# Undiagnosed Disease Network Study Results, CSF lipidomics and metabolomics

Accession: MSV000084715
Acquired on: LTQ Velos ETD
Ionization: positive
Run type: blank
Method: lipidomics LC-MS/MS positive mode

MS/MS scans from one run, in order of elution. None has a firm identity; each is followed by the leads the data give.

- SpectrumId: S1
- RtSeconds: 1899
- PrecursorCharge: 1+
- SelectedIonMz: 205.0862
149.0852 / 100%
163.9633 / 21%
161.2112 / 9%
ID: Ion formula probably C12H13O3+. A better scan would help confirm this. Much of the strong signal is not assigned to this ion.

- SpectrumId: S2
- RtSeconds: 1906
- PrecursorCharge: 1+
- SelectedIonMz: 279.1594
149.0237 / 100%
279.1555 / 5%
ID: Ion C16H23O4+, likely [M+H]+ of C16H22O4; structure open. Likely class: Benzene and substituted derivatives.
Chance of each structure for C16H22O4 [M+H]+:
  Diisobutyl phthalate, CC(C)COC(=O)c1ccccc1C(=O)OCC(C)C (26%)
  Octyl hydrogen phthalate, CCCCCCCCOC(=O)c1ccccc1C(=O)O (5%)
  Dibutyl phthalate, CCCCOC(=O)c1ccccc1C(=O)OCCCC (5%)
  not listed (64%)
Peak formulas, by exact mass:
  m/z 149.0237 C8H5O3+ (loss of C8H18O)

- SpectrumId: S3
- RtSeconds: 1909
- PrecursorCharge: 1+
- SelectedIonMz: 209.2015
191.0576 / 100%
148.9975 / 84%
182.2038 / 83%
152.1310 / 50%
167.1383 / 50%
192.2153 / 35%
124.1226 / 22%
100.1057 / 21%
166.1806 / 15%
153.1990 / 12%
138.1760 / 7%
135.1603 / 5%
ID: Ion formula probably C13H25N2+. A better scan would help confirm this.

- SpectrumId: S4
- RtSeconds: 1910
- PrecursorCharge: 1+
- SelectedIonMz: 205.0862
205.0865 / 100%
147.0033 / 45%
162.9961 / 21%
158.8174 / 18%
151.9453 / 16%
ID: Ion formula probably C12H13O3+. A better scan would help confirm this.

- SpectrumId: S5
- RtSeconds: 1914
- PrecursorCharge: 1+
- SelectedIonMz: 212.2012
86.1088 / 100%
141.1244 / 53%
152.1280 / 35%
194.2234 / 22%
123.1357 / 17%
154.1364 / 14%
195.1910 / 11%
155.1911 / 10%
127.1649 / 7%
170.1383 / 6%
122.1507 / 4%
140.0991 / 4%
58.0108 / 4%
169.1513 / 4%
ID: Ion formula probably C13H26NO+.

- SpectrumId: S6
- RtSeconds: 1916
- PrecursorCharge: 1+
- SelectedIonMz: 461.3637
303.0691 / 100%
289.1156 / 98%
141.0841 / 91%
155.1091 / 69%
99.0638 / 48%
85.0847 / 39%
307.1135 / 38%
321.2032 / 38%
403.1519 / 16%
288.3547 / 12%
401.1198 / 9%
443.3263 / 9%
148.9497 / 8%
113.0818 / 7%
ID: Ion formula probably C29H49O4+. Another ion of the same compound would help confirm this. Much of the strong signal is not assigned to this ion.

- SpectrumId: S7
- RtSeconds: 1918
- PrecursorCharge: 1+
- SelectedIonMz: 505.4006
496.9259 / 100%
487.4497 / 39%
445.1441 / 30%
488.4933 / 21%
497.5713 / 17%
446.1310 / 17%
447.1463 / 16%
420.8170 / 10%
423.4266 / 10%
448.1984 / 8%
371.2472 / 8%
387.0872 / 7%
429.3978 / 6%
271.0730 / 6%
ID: Ion formula probably C30H53N2O4+. A better scan would help confirm this.

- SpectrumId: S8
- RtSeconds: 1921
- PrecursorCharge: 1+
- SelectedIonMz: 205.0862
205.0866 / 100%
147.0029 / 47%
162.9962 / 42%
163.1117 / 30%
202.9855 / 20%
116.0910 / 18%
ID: Ion formula probably C12H13O3+. A better scan would help confirm this.

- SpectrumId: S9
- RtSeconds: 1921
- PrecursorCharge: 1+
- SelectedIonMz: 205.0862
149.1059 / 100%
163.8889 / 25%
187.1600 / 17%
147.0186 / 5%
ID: Ion formula probably C12H13O3+. A better scan would help confirm this. Much of the strong signal is not assigned to this ion.

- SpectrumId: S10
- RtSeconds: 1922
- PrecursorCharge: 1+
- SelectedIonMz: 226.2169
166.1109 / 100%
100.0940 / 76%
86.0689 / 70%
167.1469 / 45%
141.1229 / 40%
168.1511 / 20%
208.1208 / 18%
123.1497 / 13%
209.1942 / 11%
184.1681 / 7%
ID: Ion formula probably C14H28NO+. A better scan would help confirm this. Much of the strong signal is not assigned to this ion.

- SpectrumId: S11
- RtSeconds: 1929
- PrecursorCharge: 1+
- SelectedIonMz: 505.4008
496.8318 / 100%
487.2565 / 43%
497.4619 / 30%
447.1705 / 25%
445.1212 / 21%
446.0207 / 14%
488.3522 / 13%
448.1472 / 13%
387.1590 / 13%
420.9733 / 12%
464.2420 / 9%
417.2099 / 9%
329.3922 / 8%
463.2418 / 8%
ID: Ion formula probably C30H53N2O4+. A better scan would help confirm this. Much of the strong signal is not assigned to this ion.

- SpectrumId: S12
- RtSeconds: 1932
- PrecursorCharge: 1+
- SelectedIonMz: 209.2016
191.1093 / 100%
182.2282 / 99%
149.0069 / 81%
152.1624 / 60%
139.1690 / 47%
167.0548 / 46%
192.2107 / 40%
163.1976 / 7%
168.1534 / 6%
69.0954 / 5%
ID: Ion formula probably C13H25N2+. A better scan would help confirm this.

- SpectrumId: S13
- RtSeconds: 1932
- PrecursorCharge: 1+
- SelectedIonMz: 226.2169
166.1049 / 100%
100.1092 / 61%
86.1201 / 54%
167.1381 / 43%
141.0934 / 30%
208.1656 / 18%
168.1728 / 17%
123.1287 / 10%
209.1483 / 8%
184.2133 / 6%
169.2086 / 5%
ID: Ion formula probably C14H28NO+. A better scan would help confirm this. Much of the strong signal is not assigned to this ion.

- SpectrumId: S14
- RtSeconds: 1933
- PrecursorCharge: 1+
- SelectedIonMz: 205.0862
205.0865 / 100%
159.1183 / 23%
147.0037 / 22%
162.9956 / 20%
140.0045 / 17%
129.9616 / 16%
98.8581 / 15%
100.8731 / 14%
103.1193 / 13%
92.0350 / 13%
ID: Ion formula probably C12H13O3+. A better scan would help confirm this.

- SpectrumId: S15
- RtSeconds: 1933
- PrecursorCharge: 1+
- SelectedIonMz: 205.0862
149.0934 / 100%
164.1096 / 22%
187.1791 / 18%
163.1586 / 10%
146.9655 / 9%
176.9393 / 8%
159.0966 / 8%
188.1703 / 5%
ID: Ion formula probably C12H13O3+. A better scan would help confirm this. Much of the strong signal is not assigned to this ion.

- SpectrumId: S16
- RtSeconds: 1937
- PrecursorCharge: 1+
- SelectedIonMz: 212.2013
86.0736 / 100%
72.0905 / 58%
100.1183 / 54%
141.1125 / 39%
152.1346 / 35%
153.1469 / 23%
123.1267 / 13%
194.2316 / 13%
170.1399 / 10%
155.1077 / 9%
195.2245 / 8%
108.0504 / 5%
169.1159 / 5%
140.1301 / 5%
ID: Ion formula probably C13H26NO+.

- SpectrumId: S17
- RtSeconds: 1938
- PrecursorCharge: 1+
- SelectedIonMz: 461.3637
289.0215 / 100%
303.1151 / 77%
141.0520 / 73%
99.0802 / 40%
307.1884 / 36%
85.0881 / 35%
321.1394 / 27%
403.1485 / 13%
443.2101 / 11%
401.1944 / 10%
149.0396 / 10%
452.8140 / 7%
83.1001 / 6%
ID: Ion formula probably C29H49O4+. Another ion of the same compound would help confirm this. Much of the strong signal is not assigned to this ion.

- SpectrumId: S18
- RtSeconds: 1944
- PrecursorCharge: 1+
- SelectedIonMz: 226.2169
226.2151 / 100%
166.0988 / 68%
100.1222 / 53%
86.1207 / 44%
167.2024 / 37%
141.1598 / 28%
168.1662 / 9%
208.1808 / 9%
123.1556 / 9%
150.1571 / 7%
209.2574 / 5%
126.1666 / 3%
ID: Ion formula probably C14H28NO+. A better scan would help confirm this. Much of the strong signal is not assigned to this ion.

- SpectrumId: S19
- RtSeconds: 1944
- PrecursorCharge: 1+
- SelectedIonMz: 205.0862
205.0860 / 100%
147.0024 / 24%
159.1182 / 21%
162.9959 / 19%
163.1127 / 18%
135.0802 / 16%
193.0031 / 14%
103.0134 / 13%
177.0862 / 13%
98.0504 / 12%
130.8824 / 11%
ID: Ion formula probably C12H13O3+. A better scan would help confirm this.

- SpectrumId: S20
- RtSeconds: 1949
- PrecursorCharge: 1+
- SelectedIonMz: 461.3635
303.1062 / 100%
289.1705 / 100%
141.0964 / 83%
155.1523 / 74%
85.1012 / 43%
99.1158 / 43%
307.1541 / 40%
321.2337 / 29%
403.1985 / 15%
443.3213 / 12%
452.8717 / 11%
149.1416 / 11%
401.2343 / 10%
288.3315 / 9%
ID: Ion formula probably C29H49O4+. Another ion of the same compound would help confirm this. Much of the strong signal is not assigned to this ion.

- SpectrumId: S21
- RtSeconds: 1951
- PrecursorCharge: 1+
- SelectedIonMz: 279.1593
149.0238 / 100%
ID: Ion C16H23O4+, likely [M+H]+ of C16H22O4; structure open. Likely class: Benzene and substituted derivatives.
Chance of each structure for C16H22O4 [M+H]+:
  Diisobutyl phthalate, CC(C)COC(=O)c1ccccc1C(=O)OCC(C)C (26%)
  Dibutyl phthalate, CCCCOC(=O)c1ccccc1C(=O)OCCCC (5%)
  Octyl hydrogen phthalate, CCCCCCCCOC(=O)c1ccccc1C(=O)O (5%)
  not listed (64%)
Peak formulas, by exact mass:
  m/z 149.0238 C8H5O3+ (loss of C8H18O)

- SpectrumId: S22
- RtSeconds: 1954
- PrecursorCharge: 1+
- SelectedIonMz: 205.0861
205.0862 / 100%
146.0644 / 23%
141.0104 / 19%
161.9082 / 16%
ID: Ion formula probably C12H13O3+. A better scan would help confirm this.

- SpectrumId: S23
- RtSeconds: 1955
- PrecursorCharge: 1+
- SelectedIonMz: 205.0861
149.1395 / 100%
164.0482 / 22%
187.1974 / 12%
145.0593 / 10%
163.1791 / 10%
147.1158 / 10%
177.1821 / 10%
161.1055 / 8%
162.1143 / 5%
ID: Ion formula probably C12H13O3+. A better scan would help confirm this. Much of the strong signal is not assigned to this ion.

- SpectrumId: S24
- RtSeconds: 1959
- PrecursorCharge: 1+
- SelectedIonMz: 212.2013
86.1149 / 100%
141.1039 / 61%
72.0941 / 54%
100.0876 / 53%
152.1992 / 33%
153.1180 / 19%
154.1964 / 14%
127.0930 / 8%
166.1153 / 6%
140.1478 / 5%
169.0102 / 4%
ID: Ion formula probably C13H26NO+. A better scan would help confirm this.

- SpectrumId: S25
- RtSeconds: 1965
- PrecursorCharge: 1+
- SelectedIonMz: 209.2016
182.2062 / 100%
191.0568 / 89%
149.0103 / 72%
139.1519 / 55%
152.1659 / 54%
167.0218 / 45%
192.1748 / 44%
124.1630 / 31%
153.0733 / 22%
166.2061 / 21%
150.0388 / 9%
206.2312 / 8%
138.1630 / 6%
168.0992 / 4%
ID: Composition C13H25N2+; not identified further. A better scan would help confirm this.

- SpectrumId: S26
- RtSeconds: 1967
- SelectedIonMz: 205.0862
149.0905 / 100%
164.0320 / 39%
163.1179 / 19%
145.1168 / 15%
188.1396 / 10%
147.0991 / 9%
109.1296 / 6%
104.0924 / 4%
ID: Ion formula probably C12H13O3+. A better scan would help confirm this. Much of the strong signal is not assigned to this ion.

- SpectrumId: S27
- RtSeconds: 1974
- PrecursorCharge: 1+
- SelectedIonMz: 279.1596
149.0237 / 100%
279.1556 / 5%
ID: Ion C16H23O4+, likely [M+H]+ of C16H22O4; structure open. Likely class: Benzene and substituted derivatives. A better scan would help confirm this.
Chance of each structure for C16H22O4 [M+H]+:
  Dibutyl phthalate, CCCCOC(=O)c1ccccc1C(=O)OCCCC (31%)
  Diisobutyl phthalate, CC(C)COC(=O)c1ccccc1C(=O)OCC(C)C (5%)
  Octyl hydrogen phthalate, CCCCCCCCOC(=O)c1ccccc1C(=O)O (4%)
  not listed (60%)
Peak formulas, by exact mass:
  m/z 149.0237 C8H5O3+ (loss of C8H18O)

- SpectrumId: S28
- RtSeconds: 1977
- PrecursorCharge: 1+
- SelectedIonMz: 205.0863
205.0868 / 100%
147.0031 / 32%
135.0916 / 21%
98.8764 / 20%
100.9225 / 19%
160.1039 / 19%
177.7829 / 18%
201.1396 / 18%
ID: Ion formula probably C12H13O3+. A better scan would help confirm this.

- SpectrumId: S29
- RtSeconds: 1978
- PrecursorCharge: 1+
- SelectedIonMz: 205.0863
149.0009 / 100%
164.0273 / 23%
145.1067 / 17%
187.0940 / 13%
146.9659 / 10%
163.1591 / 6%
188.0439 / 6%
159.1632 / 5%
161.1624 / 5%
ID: Ion formula probably C12H13O3+. A better scan would help confirm this. Much of the strong signal is not assigned to this ion.
